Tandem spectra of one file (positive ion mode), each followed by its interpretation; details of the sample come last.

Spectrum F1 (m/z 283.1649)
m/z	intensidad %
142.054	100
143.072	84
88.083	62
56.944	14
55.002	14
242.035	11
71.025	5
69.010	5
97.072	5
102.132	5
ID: Ion formula probably C14H23N2O4+. A better scan would help confirm this. Some main peaks are unassigned, so the spectrum may be mixed. It comes off at 35.6 min.

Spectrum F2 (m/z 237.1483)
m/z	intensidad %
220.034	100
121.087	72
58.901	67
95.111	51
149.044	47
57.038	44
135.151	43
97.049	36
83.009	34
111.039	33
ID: No confident match or formula. It comes off at 35.6 min.

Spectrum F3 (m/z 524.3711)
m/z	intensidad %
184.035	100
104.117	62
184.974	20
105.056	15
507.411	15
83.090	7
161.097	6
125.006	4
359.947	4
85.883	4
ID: Ion formula probably C26H55NO7P+. A better scan would help confirm this. It comes off at 35.6 min.

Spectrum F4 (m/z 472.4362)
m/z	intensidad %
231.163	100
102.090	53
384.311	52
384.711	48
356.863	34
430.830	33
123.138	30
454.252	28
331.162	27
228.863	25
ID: Ion formula probably C28H58NO4+. Some main peaks are unassigned, so the spectrum may be mixed. It comes off at 35.6 min.

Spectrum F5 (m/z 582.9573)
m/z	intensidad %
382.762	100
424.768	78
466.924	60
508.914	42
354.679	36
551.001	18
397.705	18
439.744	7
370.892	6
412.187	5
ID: Reads as inorganic or metal-containing ion. (p = 0.65). It comes off at 35.6 min.

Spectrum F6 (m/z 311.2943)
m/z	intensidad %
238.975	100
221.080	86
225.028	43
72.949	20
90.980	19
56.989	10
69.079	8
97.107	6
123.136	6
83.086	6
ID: Ion formula probably C20H39O2+. Some main peaks are unassigned, so the spectrum may be mixed. It comes off at 35.6 min.

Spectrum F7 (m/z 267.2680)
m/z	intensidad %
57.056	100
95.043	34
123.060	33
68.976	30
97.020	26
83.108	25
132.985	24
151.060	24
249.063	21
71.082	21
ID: Unassigned. It comes off at 35.6 min.

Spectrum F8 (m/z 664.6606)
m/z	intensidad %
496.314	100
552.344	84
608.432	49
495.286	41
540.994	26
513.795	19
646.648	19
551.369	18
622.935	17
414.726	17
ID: Ion formula probably C43H86NO3+. Some main peaks are unassigned, so the spectrum may be mixed. It comes off at 35.6 min.

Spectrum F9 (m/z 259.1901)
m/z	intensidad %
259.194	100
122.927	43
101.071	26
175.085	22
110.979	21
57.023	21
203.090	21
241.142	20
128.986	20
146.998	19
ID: Not annotated. It comes off at 35.6 min.

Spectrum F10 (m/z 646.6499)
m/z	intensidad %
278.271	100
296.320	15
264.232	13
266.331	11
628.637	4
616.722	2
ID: Ion formula C43H84NO2+; adduct and structure open. A better scan would help confirm this. Some main peaks are unassigned, so the spectrum may be mixed. It comes off at 35.6 min.

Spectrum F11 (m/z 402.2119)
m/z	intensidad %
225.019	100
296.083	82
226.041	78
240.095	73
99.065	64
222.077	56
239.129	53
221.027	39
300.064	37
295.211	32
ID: Reads as siloxane background ion. A better scan would help confirm this. (p = 0.93). It comes off at 35.6 min.

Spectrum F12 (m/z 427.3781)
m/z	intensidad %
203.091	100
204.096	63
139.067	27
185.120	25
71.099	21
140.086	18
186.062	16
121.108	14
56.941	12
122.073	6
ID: Ion formula C26H51O4+; adduct and structure open. A better scan would help confirm this. Some main peaks are unassigned, so the spectrum may be mixed. It comes off at 35.6 min.

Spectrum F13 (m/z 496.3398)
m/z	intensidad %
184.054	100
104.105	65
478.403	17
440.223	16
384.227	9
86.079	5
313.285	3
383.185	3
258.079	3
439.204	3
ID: Ion formula probably C24H51NO7P+. Some main peaks are unassigned, so the spectrum may be mixed. It comes off at 35.6 min.

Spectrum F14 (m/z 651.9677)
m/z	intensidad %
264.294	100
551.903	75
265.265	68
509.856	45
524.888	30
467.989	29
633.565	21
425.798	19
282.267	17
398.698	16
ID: Reads as inorganic or metal-containing ion. (p = 0.65). It comes off at 35.6 min.

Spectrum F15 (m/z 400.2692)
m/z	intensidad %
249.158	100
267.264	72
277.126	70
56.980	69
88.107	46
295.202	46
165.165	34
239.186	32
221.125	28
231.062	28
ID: Ion formula probably C21H38NO6+. Some main peaks are unassigned, so the spectrum may be mixed. It comes off at 35.6 min.

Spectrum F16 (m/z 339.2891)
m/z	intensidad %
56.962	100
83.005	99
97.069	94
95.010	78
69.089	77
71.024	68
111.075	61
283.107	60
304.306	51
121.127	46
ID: Not annotated. It comes off at 35.6 min.

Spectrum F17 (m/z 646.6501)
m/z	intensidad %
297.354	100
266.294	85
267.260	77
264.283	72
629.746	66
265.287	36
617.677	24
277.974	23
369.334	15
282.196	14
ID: Ion formula C43H84NO2+; adduct and structure open. A better scan would help confirm this. Some main peaks are unassigned, so the spectrum may be mixed. It comes off at 35.6 min.

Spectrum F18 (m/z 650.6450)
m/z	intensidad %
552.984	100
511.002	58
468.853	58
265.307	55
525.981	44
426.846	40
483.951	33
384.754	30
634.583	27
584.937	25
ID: Reads as inorganic or metal-containing ion. (p = 0.65). It comes off at 35.7 min.

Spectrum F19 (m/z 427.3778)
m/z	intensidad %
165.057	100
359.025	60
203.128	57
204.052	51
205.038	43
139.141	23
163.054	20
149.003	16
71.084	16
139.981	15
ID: Ion formula C26H51O4+; adduct and structure open. A better scan would help confirm this. Some main peaks are unassigned, so the spectrum may be mixed. It comes off at 35.7 min.

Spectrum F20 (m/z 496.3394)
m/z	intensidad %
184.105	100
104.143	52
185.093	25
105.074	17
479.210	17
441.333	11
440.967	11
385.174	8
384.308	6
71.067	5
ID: Ion formula C24H51NO7P+; adduct and structure open. A better scan would help confirm this. Some main peaks are unassigned, so the spectrum may be mixed. It comes off at 35.7 min.

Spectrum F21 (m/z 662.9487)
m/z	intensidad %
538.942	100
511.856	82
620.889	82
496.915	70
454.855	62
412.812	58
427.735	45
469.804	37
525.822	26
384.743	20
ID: Reads as inorganic or metal-containing ion. (p = 0.65). It comes off at 35.7 min.

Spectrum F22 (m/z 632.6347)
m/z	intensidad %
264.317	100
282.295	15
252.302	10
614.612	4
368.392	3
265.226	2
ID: Ion formula C42H82NO2+; adduct and structure open. A better scan would help confirm this. Some main peaks are unassigned, so the spectrum may be mixed. It comes off at 35.7 min.

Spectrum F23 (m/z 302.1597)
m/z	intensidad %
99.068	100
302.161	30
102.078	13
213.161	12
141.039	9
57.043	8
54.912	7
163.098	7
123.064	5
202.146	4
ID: Ion formula C14H24NO6+; adduct and structure open. A better scan would help confirm this. (p = 0.92). It comes off at 35.7 min.
Peak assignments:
123.064 C4H11O4+
141.039 C3H9O6+
302.161 C14H24NO6+ precursor

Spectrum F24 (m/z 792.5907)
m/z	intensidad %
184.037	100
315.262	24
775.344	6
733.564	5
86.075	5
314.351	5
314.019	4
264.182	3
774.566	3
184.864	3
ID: Ion formula probably C46H83NO7P+. (p = 0.78). It comes off at 35.7 min.
Peak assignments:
184.037 C4H11NO5P+

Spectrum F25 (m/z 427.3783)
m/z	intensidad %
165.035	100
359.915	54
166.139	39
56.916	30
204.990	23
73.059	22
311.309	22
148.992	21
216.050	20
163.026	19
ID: Ion formula C26H51O4+; adduct and structure open. A better scan would help confirm this. Some main peaks are unassigned, so the spectrum may be mixed. It comes off at 35.7 min.

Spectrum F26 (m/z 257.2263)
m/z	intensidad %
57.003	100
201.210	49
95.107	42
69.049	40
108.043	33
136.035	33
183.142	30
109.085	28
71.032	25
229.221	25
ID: No annotation. It comes off at 35.7 min.

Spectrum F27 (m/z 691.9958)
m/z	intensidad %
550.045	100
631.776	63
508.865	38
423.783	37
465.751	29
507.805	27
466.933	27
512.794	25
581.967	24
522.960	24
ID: Reads as inorganic or metal-containing ion. (p = 0.65). It comes off at 35.7 min.

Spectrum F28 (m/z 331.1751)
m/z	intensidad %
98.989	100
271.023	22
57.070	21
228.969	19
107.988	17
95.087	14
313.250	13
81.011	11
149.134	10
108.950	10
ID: No confident match or formula. It comes off at 35.7 min.

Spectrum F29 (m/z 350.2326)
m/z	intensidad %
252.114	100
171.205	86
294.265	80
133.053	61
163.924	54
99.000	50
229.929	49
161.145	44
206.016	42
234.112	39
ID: Ion formula probably C20H32NO4+. Some main peaks are unassigned, so the spectrum may be mixed. It comes off at 35.7 min.

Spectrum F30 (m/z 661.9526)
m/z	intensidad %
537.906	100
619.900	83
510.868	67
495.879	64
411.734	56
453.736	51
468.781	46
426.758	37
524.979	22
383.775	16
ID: Reads as inorganic or metal-containing ion. (p = 0.65). It comes off at 35.7 min.

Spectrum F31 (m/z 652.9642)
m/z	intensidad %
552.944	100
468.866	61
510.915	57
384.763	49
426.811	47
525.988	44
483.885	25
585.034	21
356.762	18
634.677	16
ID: Reads as inorganic or metal-containing ion. (p = 0.65). It comes off at 35.7 min.

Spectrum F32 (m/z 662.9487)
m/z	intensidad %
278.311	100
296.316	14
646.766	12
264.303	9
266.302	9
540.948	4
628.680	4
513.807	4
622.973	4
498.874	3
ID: Reads as inorganic or metal-containing ion. A better scan would help confirm this. (p = 0.78). It comes off at 35.7 min.

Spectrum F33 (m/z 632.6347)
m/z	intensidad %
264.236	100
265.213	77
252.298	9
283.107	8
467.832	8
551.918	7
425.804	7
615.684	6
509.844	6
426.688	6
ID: Ion formula C42H82NO2+; adduct and structure open. A better scan would help confirm this. Some main peaks are unassigned, so the spectrum may be mixed. It comes off at 35.7 min.

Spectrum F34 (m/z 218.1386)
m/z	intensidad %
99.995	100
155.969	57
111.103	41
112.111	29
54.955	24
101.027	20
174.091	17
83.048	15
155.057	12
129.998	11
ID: Ion formula probably C10H20NO4+. Some main peaks are unassigned, so the spectrum may be mixed. It comes off at 35.7 min.

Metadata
Species: Homo sapiens
Acquired on: Orbitrap Eclipse
Preparation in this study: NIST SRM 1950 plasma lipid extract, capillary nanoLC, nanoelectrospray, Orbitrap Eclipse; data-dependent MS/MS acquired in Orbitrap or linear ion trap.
Method: MS/MS in quadrupole linear ion trap
Material: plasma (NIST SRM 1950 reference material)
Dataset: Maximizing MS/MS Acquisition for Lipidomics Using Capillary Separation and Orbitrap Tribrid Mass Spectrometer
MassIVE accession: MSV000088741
